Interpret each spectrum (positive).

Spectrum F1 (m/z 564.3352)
strong (>30%): 546.3242 [C31H48NO5S+ (H2O lost)] 121.1007 [C9H13+] 389.2841 [C28H37O+] 242.1205 [C12H20NO2S+] 407.2938 [C28H39O2+] 122.0275 [C3H8NO2S+] 528.3111 [C31H46NO4S+ (2 H2O lost)]
medium (5-30%): 267.1736 [C19H23O+] 123.1160 [C9H15+] 93.0687 [C7H9+]
-> Tentative composition C31H50NO6S+. Estimated probability 0.54. RT = 6.8 min

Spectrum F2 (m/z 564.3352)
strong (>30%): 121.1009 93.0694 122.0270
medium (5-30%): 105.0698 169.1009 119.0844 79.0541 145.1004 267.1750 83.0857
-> Low-mass fragments fit 169.1009 C13H13+, 145.1004 C11H13+, 121.1009 C9H13+, 105.0698 C8H9+, 93.0694 C7H9+, 83.0857 C6H11+, 79.0541 C6H7+. No confident formula. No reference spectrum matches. RT = 6.8 min

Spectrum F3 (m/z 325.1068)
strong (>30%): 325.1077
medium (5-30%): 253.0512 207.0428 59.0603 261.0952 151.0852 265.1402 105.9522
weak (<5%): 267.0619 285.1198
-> Low-mass fragments fit 59.0603 C2H7N2+. No confident formula. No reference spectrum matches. RT = 6.8 min

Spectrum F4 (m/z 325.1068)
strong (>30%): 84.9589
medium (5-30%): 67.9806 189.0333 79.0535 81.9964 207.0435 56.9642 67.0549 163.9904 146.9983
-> Low-mass fragments fit 79.0535 C6H7+. No confident formula. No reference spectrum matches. RT = 6.8 min

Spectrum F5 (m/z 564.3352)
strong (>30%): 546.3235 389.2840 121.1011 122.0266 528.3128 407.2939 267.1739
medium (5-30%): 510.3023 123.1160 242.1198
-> Losses from the precursor: H2O to 546.3235, 2 H2O to 528.3128, 3 H2O to 510.3023. Low-mass fragments fit 123.1160 C9H15+, 121.1011 C9H13+. No confident formula. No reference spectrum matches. RT = 6.8 min

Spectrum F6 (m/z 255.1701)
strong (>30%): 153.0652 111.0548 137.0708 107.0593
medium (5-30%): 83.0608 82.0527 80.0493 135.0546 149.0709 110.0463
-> Low-mass fragments fit 137.0708 C7H9N2O+, 111.0548 C5H7N2O+, 83.0608 C4H7N2+, 80.0493 C5H6N+. Tentative formulas, best first: C13H23N2O3+ 0.37. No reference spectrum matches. RT = 6.8 min

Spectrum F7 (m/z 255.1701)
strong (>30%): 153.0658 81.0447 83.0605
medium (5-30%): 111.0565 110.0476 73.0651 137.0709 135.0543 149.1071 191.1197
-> Low-mass fragments fit 153.0658 C7H9N2O2+, 149.1071 C9H13N2+, 137.0709 C7H9N2O+, 83.0605 C4H7N2+, 81.0447 C4H5N2+, 73.0651 C4H9O+. Tentative formulas, best first: C13H23N2O3+ 0.39. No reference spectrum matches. RT = 6.8 min

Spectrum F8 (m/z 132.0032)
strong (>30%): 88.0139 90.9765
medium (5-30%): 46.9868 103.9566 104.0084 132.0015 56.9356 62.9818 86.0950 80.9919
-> Likely inorganic or metal-containing ion. This scan alone may not settle the call. Estimated probability 0.78. RT = 6.9 min

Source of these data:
Sample origin: Aspergillus section Flavi
Instrument: Agilent Quadrupole Time-of-Flight LC/MS
Study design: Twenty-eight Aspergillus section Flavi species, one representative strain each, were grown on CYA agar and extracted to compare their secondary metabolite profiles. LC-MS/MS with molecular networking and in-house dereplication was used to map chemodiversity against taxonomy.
This injection: time: 7 days; medium: Czapek yeast agar (CYA); material: agar culture plugs; extract: isopropanol:ethyl acetate (1:3) with 1% formic acid
Data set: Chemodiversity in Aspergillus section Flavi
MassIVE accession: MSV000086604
